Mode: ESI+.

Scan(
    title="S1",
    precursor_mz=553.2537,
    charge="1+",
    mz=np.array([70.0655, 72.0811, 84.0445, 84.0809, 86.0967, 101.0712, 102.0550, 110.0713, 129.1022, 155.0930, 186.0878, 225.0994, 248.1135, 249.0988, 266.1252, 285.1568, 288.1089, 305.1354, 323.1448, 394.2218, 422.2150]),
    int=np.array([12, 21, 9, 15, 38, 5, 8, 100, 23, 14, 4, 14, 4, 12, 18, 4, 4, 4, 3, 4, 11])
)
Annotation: Tentative composition C23H37N8O6S+. Eluted at 2.1 min.
Annotated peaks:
- 70.0655 = C4H8N+
- 72.0811 = C4H10N+
- 84.0445 = C4H6NO+
- 84.0809 = C5H10N+
- 86.0967 = C5H12N+
- 101.0712 = C4H9N2O+
- 102.0550 = C4H8NO2+
- 110.0713 = C5H8N3+
- 129.1022 = C6H13N2O+
- 155.0930 = C6H11N4O+
- 186.0878 = C7H12N3O3+
- 249.0988 = C11H13N4O3+
- 266.1252 = C11H16N5O3+
- 422.2150 = C18H28N7O5+

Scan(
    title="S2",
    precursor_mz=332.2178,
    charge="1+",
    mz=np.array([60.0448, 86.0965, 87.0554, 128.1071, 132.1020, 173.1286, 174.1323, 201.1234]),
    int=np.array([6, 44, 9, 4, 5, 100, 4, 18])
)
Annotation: [M+H]+ of C15H29N3O5; a weak lead is Ser-Ile-Leu, CCC(C)C(NC(=O)C(N)CO)C(=O)NC(CC(C)C)C(=O)O or something close to it. Likely class: Carboxylic acids and derivatives. Eluted at 2.7 min.
Annotated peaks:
- 60.0448 = C2H6NO+
- 86.0965 = C5H12N+
- 87.0554 = C3H7N2O+
- 128.1071 = C7H14NO+
- 132.1020 = C6H14NO2+
- 173.1286 = C8H17N2O2+
- 201.1234 = C9H17N2O3+
Possible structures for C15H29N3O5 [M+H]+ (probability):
- Ser-Ile-Ile, CCC(C)C(NC(=O)C(NC(=O)C(N)CO)C(C)CC)C(=O)O (0.16)
- Ser-Ile-Leu, CCC(C)C(NC(=O)C(N)CO)C(=O)NC(CC(C)C)C(=O)O (0.10)
- Ser-Leu-Leu, CC(C)CC(NC(=O)C(CC(C)C)NC(=O)C(N)CO)C(=O)O (0.04)
- Ser-Leu-Ile, CCC(C)C(NC(=O)C(CC(C)C)NC(=O)C(N)CO)C(=O)O (0.04)
- something else (0.66)

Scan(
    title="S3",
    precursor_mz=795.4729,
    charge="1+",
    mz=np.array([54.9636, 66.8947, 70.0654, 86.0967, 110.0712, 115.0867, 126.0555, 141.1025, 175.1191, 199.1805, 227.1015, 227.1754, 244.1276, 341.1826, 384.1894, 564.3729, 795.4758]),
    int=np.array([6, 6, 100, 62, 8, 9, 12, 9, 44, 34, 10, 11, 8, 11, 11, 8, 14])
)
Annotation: Tentative composition C36H63N10O10+. Another ion of the same compound would help confirm this. Eluted at 2.3 min.
Annotated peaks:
- 70.0654 = C4H8N+
- 86.0967 = C5H12N+
- 110.0712 = C5H8N3+
- 115.0867 = C5H11N2O+
- 126.0555 = C6H8NO2+
- 141.1025 = C7H13N2O+
- 175.1191 = C6H15N4O2+
- 199.1805 = C11H23N2O+
- 227.1754 = C12H23N2O2+
- 795.4758 = C36H63N10O10+ (precursor)

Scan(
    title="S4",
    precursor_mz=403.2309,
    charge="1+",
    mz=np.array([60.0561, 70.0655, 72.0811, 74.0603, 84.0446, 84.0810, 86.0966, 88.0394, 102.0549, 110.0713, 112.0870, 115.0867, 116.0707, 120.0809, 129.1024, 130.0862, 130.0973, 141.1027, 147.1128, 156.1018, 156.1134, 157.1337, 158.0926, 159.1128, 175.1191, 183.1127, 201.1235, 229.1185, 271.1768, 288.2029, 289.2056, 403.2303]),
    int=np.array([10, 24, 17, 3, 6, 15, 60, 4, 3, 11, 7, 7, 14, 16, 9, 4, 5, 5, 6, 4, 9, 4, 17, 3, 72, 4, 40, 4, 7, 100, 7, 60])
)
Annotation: Likely formula C16H30N6O6 ([M+H]+, ion C16H31N6O6+). Likely class: Polypeptides. Eluted at 2.2 min.
Annotated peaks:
- 70.0655 = C4H8N+
- 72.0811 = C4H10N+
- 84.0446 = C4H6NO+
- 84.0810 = C5H10N+
- 86.0966 = C5H12N+
- 110.0713 = C5H8N3+
- 112.0870 = C5H10N3+
- 115.0867 = C5H11N2O+
- 116.0707 = C5H10NO2+
- 120.0809 = C8H10N+
- 129.1024 = C6H13N2O+
- 130.0862 = C6H12NO2+
- 130.0973 = C5H12N3O+
- 141.1027 = C7H13N2O+
- 147.1128 = C6H15N2O2+
- 156.1134 = C7H14N3O+
- 157.1337 = C8H17N2O+
- 158.0926 = C6H12N3O2+
- 175.1191 = C6H15N4O2+
- 183.1127 = C9H15N2O2+
- 201.1235 = C9H17N2O3+
- 229.1185 = C10H17N2O4+
- 271.1768 = C12H23N4O3+
- 288.2029 = C12H26N5O3+
- 403.2303 = C16H31N6O6+ (precursor)
Possible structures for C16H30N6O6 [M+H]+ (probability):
- aspartylleucylarginine, CC(C)CC(NC(=O)C(N)CC(=O)O)C(=O)NC(CCCN=C(N)N)C(=O)O (0.30)
- Asp-Ile-Arg, CCC(C)C(NC(=O)C(N)CC(=O)O)C(=O)NC(CCCN=C(N)N)C(=O)O (0.25)
- something else (0.45)

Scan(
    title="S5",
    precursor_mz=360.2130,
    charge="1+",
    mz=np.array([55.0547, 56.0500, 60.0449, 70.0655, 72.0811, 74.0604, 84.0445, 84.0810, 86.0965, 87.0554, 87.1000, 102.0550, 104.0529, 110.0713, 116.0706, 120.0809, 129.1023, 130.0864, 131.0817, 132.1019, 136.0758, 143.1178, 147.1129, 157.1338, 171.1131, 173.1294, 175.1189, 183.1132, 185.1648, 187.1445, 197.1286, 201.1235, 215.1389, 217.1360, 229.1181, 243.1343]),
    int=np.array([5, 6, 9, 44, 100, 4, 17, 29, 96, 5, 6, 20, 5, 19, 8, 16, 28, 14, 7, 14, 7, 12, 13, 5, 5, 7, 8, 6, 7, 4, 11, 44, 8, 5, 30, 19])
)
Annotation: [M+H]+ of C16H29N3O6; a weak lead is Leu-Asp-Ile, CCC(C)C(NC(=O)C(CC(=O)O)NC(=O)C(N)CC(C)C)C(=O)O or something close to it. Eluted at 2.4 min.
Annotated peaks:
- 55.0547 = C4H7+
- 56.0500 = C3H6N+
- 60.0449 = C2H6NO+
- 70.0655 = C4H8N+
- 72.0811 = C4H10N+
- 84.0445 = C4H6NO+
- 84.0810 = C5H10N+
- 86.0965 = C5H12N+
- 87.0554 = C3H7N2O+
- 102.0550 = C4H8NO2+
- 110.0713 = C5H8N3+
- 116.0706 = C5H10NO2+
- 120.0809 = C8H10N+
- 129.1023 = C6H13N2O+
- 130.0864 = C6H12NO2+
- 131.0817 = C5H11N2O2+
- 132.1019 = C6H14NO2+
- 136.0758 = C8H10NO+
- 143.1178 = C7H15N2O+
- 147.1129 = C6H15N2O2+
- 157.1338 = C8H17N2O+
- 171.1131 = C8H15N2O2+
- 173.1294 = C8H17N2O2+
- 183.1132 = C9H15N2O2+
- 185.1648 = C10H21N2O+
- 187.1445 = C9H19N2O2+
- 197.1286 = C10H17N2O2+
- 201.1235 = C9H17N2O3+
- 215.1389 = C10H19N2O3+
- 229.1181 = C10H17N2O4+
- 243.1343 = C11H19N2O4+
Possible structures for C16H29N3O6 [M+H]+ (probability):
- Ile-Asp-Ile, CCC(C)C(N)C(=O)NC(CC(=O)O)C(=O)NC(C(=O)O)C(C)CC (0.11)
- Leu-Asp-Leu, CC(C)CC(N)C(=O)NC(CC(=O)O)C(=O)NC(CC(C)C)C(=O)O (0.08)
- Leu-Asp-Ile, CCC(C)C(NC(=O)C(CC(=O)O)NC(=O)C(N)CC(C)C)C(=O)O (0.07)
- Ile-Asp-Leu, CCC(C)C(N)C(=O)NC(CC(=O)O)C(=O)NC(CC(C)C)C(=O)O (0.06)
- something else (0.68)

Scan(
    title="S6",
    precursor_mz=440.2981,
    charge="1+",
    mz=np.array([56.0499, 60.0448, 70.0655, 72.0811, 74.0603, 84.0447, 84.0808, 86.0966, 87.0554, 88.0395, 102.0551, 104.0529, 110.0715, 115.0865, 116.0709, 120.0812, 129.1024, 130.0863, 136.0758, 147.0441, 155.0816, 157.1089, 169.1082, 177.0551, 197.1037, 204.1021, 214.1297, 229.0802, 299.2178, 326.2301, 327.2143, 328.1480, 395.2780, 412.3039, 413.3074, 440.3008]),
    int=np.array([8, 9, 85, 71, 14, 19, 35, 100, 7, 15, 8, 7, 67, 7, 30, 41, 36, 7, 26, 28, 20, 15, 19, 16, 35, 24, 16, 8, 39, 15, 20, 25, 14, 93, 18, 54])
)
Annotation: Tentative composition C20H38N7O4+. Another ion of the same compound would help confirm this. Eluted at 2.2 min.
Annotated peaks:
- 56.0499 = C3H6N+
- 60.0448 = C2H6NO+
- 70.0655 = C4H8N+
- 72.0811 = C4H10N+
- 74.0603 = C3H8NO+
- 84.0447 = C4H6NO+
- 84.0808 = C5H10N+
- 86.0966 = C5H12N+
- 87.0554 = C3H7N2O+
- 88.0395 = C3H6NO2+
- 102.0551 = C4H8NO2+
- 110.0715 = C5H8N3+
- 115.0865 = C5H11N2O+
- 116.0709 = C5H10NO2+
- 120.0812 = C8H10N+
- 129.1024 = C6H13N2O+
- 130.0863 = C6H12NO2+
- 136.0758 = C8H10NO+
- 147.0441 = C9H7O2+
- 155.0816 = C7H11N2O2+
- 157.1089 = C6H13N4O+
- 169.1082 = C7H13N4O+
- 177.0551 = C10H9O3+
- 197.1037 = C8H13N4O2+
- 204.1021 = C12H14NO2+
- 214.1297 = C8H16N5O2+
- 299.2178 = C13H27N6O2+
- 326.2301 = C14H28N7O2+
- 327.2143 = C14H27N6O3+
- 395.2780 = C19H35N6O3+ (CH3NO lost)
- 412.3039 = C19H38N7O3+ (CO lost)
- 440.3008 = C20H38N7O4+ (precursor)

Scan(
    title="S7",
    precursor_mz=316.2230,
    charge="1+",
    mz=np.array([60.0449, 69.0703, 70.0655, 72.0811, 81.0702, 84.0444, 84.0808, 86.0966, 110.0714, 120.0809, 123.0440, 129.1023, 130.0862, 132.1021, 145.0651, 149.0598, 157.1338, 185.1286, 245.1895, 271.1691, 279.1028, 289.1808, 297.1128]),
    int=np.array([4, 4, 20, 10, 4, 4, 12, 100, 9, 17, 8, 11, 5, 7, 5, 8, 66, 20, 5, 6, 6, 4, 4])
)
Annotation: [M+H]+ of C15H29N3O4; a weak lead is Ala-Leu-Ile, CCC(C)C(NC(=O)C(CC(C)C)NC(=O)C(C)N)C(=O)O or something close to it. Eluted at 2.6 min.
Annotated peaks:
- 60.0449 = C2H6NO+
- 69.0703 = C5H9+
- 70.0655 = C4H8N+
- 72.0811 = C4H10N+
- 81.0702 = C6H9+
- 84.0808 = C5H10N+
- 86.0966 = C5H12N+
- 110.0714 = C5H8N3+
- 120.0809 = C8H10N+
- 123.0440 = C7H7O2+
- 129.1023 = C6H13N2O+
- 130.0862 = C6H12NO2+
- 132.1021 = C6H14NO2+
- 145.0651 = C10H9O+
- 149.0598 = C9H9O2+
- 157.1338 = C8H17N2O+
- 185.1286 = C9H17N2O2+

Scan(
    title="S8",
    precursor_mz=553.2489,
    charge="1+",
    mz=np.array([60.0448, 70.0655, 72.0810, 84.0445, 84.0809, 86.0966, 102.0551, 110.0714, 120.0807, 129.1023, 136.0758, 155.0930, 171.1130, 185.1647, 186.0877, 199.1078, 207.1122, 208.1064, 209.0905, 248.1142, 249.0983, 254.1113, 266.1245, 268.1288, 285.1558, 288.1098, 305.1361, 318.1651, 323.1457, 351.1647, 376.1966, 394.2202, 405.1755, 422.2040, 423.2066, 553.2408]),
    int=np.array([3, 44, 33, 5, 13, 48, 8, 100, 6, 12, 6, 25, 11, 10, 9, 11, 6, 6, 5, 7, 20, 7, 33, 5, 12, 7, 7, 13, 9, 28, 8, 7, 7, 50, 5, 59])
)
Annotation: By mass alone: 171.1130 C8H15N2O2+, 155.0930 C6H11N4O+, 136.0758 C8H10NO+, 129.1023 C6H13N2O+, 120.0807 C8H10N+, 110.0714 C5H8N3+, 102.0551 C4H8NO2+, 86.0966 C5H12N+, 84.0809 C5H10N+, 72.0810 C4H10N+, 70.0655 C4H8N+. Possible markers: 110.0714 (histidine immonium), 86.0966 (leucine or isoleucine immonium), 70.0655 (proline immonium). No confident formula. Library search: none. Eluted at 2.3 min.

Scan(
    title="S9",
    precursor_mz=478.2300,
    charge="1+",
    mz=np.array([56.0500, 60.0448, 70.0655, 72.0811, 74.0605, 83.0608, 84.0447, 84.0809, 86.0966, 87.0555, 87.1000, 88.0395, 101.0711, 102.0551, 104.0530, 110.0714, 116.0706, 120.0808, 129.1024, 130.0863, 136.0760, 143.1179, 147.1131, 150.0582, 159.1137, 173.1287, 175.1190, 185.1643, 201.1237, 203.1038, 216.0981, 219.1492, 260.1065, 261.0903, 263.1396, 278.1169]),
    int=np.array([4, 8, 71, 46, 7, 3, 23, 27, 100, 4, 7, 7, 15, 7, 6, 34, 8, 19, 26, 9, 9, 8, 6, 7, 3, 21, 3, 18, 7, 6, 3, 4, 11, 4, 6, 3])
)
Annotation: Tentative composition C22H32N5O7+. Another ion of the same compound would help confirm this. Eluted at 2.4 min.
Annotated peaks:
- 60.0448 = C2H6NO+
- 70.0655 = C4H8N+
- 72.0811 = C4H10N+
- 74.0605 = C3H8NO+
- 84.0447 = C4H6NO+
- 84.0809 = C5H10N+
- 86.0966 = C5H12N+
- 88.0395 = C3H6NO2+
- 101.0711 = C4H9N2O+
- 102.0551 = C4H8NO2+
- 110.0714 = C5H8N3+
- 116.0706 = C5H10NO2+
- 120.0808 = C8H10N+
- 129.1024 = C6H13N2O+
- 130.0863 = C6H12NO2+
- 136.0760 = C8H10NO+
- 143.1179 = C7H15N2O+
- 147.1131 = C6H15N2O2+
- 173.1287 = C8H17N2O2+
- 185.1643 = C10H21N2O+
- 201.1237 = C9H17N2O3+
- 203.1038 = C8H15N2O4+
- 260.1065 = C18H14NO+
- 263.1396 = C14H19N2O3+

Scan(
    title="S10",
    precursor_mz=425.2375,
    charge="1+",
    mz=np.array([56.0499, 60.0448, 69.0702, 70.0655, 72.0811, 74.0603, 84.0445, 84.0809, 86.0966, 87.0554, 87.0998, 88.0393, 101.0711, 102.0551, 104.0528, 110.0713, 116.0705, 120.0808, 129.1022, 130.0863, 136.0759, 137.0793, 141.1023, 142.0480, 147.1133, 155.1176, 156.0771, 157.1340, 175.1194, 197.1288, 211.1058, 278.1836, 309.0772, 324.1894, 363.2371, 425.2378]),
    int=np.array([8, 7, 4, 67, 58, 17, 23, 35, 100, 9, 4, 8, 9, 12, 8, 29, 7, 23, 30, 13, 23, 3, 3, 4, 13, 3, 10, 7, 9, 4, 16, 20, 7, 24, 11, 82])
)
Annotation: Tentative composition C18H34N4NaO6+. Eluted at 2.4 min.
Annotated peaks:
- 56.0499 = C3H6N+
- 60.0448 = C2H6NO+
- 70.0655 = C4H8N+
- 72.0811 = C4H10N+
- 74.0603 = C3H8NO+
- 84.0445 = C4H6NO+
- 84.0809 = C5H10N+
- 86.0966 = C5H12N+
- 87.0554 = C3H7N2O+
- 88.0393 = C3H6NO2+
- 101.0711 = C4H9N2O+
- 102.0551 = C4H8NO2+
- 110.0713 = C5H8N3+
- 116.0705 = C5H10NO2+
- 120.0808 = C8H10N+
- 129.1022 = C6H13N2O+
- 130.0863 = C6H12NO2+
- 136.0759 = C8H10NO+
- 142.0480 = C4H9NNaO3+
- 147.1133 = C6H15N2O2+
- 156.0771 = C6H10N3O2+
- 157.1340 = C8H17N2O+
- 175.1194 = C6H15N4O2+
- 197.1288 = C10H17N2O2+
- 211.1058 = C8H16N2NaO3+
- 278.1836 = C13H25N3NaO2+
- 324.1894 = C14H27N3NaO4+
- 363.2371 = C17H32N4NaO3+ (CH2O3 lost)
- 425.2378 = C18H34N4NaO6+ (precursor)

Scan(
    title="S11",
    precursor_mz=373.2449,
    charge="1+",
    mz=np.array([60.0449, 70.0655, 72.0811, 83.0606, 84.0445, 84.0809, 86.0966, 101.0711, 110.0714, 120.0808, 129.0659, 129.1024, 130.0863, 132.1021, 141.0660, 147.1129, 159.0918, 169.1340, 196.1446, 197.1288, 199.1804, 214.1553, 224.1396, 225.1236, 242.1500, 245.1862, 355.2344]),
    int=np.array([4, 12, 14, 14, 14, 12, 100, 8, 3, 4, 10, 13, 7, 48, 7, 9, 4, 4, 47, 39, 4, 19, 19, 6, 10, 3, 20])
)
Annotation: [M+H]+ of C17H32N4O5; a weak lead is Gln-Leu-Ile, CCC(C)C(NC(=O)C(CC(C)C)NC(=O)C(N)CCC(N)=O)C(=O)O or something close to it. Eluted at 2.6 min.
Annotated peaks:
- 60.0449 = C2H6NO+
- 70.0655 = C4H8N+
- 72.0811 = C4H10N+
- 83.0606 = C4H7N2+
- 84.0445 = C4H6NO+
- 84.0809 = C5H10N+
- 86.0966 = C5H12N+
- 101.0711 = C4H9N2O+
- 120.0808 = C8H10N+
- 129.0659 = C5H9N2O2+
- 129.1024 = C6H13N2O+
- 130.0863 = C6H12NO2+
- 132.1021 = C6H14NO2+
- 141.0660 = C6H9N2O2+
- 147.1129 = C6H15N2O2+
- 159.0918 = C10H11N2+
- 169.1340 = C9H17N2O+
- 196.1446 = C10H18N3O+
- 197.1288 = C10H17N2O2+
- 199.1804 = C11H23N2O+
- 214.1553 = C10H20N3O2+
- 224.1396 = C11H18N3O2+
- 225.1236 = C11H17N2O3+
- 242.1500 = C11H20N3O3+
- 355.2344 = C17H31N4O4+ (H2O lost)
Possible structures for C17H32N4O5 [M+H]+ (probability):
- Gln-Ile-Leu, CCC(C)C(NC(=O)C(N)CCC(N)=O)C(=O)NC(CC(C)C)C(=O)O (0.08)
- Gln-Leu-Ile, CCC(C)C(NC(=O)C(CC(C)C)NC(=O)C(N)CCC(N)=O)C(=O)O (0.05)
- Gln-Leu-Leu, CC(C)CC(NC(=O)C(CC(C)C)NC(=O)C(N)CCC(N)=O)C(=O)O (0.05)
- something else (0.82)

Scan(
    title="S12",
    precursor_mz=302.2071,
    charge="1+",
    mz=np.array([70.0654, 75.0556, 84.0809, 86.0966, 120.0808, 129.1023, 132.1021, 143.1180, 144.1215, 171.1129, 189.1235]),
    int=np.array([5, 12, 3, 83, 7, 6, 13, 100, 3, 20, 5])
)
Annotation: [M+H]+ of C14H27N3O4; a weak lead is Gly-Leu-Ile, CCC(C)C(NC(=O)C(CC(C)C)NC(=O)CN)C(=O)O or something close to it. Eluted at 2.6 min.
Annotated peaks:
- 70.0654 = C4H8N+
- 75.0556 = C2H7N2O+
- 86.0966 = C5H12N+
- 120.0808 = C8H10N+
- 129.1023 = C6H13N2O+
- 132.1021 = C6H14NO2+
- 143.1180 = C7H15N2O+
- 171.1129 = C8H15N2O2+
- 189.1235 = C8H17N2O3+
Possible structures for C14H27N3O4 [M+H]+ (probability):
- Gly-Ile-Ile, CCC(C)C(NC(=O)C(NC(=O)CN)C(C)CC)C(=O)O (0.17)
- Gly-Leu-Ile, CCC(C)C(NC(=O)C(CC(C)C)NC(=O)CN)C(=O)O (0.05)
- Gly-Ile-Leu, CCC(C)C(NC(=O)CN)C(=O)NC(CC(C)C)C(=O)O (0.04)
- something else (0.74)

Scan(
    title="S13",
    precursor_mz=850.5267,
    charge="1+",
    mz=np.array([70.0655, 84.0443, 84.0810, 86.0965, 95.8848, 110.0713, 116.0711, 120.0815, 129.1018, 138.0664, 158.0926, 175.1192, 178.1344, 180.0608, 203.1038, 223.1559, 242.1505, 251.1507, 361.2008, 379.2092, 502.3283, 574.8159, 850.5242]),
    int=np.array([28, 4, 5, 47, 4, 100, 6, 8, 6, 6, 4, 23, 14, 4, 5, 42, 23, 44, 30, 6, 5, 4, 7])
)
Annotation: By mass alone: 138.0664 C6H8N3O+, 120.0815 C8H10N+, 116.0711 C5H10NO2+, 110.0713 C5H8N3+, 86.0965 C5H12N+, 84.0810 C5H10N+, 70.0655 C4H8N+. Possible markers: 110.0713 (histidine immonium), 86.0965 (leucine or isoleucine immonium), 70.0655 (proline immonium). No confident formula. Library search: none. Eluted at 2.7 min.

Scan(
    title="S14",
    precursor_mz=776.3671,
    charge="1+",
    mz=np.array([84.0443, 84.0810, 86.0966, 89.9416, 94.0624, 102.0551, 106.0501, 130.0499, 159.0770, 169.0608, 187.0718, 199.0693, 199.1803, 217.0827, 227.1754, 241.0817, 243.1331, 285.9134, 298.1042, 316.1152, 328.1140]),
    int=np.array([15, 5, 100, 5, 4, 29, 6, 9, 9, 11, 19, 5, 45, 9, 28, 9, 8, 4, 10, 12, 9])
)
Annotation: By mass alone: 169.0608 C7H9N2O3+, 159.0770 C6H11N2O3+, 130.0499 C5H8NO3+, 106.0501 C3H8NO3+, 102.0551 C4H8NO2+, 86.0966 C5H12N+, 84.0810 C5H10N+, 84.0443 C4H6NO+. Possible markers: 86.0966 (leucine or isoleucine immonium). No confident formula. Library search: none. Eluted at 2.1 min.

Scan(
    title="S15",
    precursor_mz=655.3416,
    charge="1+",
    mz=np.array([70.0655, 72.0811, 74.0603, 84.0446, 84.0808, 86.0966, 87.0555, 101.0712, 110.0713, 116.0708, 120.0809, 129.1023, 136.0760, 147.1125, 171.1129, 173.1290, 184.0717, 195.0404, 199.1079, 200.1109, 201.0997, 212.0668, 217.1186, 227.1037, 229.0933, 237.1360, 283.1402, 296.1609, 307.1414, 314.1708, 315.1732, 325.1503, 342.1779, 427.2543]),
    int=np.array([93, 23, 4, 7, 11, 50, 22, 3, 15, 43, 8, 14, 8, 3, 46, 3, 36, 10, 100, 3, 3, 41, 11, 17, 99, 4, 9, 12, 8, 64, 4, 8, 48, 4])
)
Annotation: By mass alone: 171.1129 C8H15N2O2+, 136.0760 C8H10NO+, 129.1023 C6H13N2O+, 120.0809 C8H10N+, 116.0708 C5H10NO2+, 110.0713 C5H8N3+, 87.0555 C3H7N2O+, 86.0966 C5H12N+, 84.0808 C5H10N+, 84.0446 C4H6NO+, 72.0811 C4H10N+, 70.0655 C4H8N+. Possible markers: 70.0655 (proline immonium). No confident formula. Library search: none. Eluted at 2.5 min.

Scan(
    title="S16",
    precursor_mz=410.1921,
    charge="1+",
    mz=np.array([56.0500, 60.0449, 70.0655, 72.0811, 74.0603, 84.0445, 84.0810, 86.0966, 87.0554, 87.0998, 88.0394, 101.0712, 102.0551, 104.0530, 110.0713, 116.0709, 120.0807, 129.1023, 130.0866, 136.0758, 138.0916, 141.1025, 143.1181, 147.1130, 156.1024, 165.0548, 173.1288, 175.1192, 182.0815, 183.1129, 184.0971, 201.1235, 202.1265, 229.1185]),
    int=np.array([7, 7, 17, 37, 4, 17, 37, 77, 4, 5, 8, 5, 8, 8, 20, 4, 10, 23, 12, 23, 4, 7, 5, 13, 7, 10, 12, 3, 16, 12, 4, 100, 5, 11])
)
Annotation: [M+H]+ of C19H27N3O7; a weak lead is Asp-Ile-Tyr, CCC(C)C(NC(=O)C(N)CC(=O)O)C(=O)NC(Cc1ccc(O)cc1)C(=O)O or something close to it. Likely class: Polypeptides. Eluted at 2.3 min.
Annotated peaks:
- 56.0500 = C3H6N+
- 60.0449 = C2H6NO+
- 70.0655 = C4H8N+
- 72.0811 = C4H10N+
- 84.0445 = C4H6NO+
- 84.0810 = C5H10N+
- 86.0966 = C5H12N+
- 87.0554 = C3H7N2O+
- 88.0394 = C3H6NO2+
- 101.0712 = C4H9N2O+
- 102.0551 = C4H8NO2+
- 110.0713 = C5H8N3+
- 116.0709 = C5H10NO2+
- 120.0807 = C8H10N+
- 129.1023 = C6H13N2O+
- 130.0866 = C6H12NO2+
- 136.0758 = C8H10NO+
- 141.1025 = C7H13N2O+
- 143.1181 = C7H15N2O+
- 147.1130 = C6H15N2O2+
- 156.1024 = C8H14NO2+
- 165.0548 = C9H9O3+
- 173.1288 = C8H17N2O2+
- 182.0815 = C9H12NO3+
- 183.1129 = C9H15N2O2+
- 201.1235 = C9H17N2O3+
- 229.1185 = C10H17N2O4+
Possible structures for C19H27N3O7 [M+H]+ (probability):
- Asp-Ile-Tyr, CCC(C)C(NC(=O)C(N)CC(=O)O)C(=O)NC(Cc1ccc(O)cc1)C(=O)O (0.32)
- Asp-Leu-Tyr, CC(C)CC(NC(=O)C(N)CC(=O)O)C(=O)NC(Cc1ccc(O)cc1)C(=O)O (0.08)
- something else (0.60)

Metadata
Species: Mus musculus
MS platform: Q Exactive
Run details: extract: methanol-water (1:1); method: reverse phase C18, positive ESI, Q Exactive
Title: ABX 3D Mouse Plates 1-16
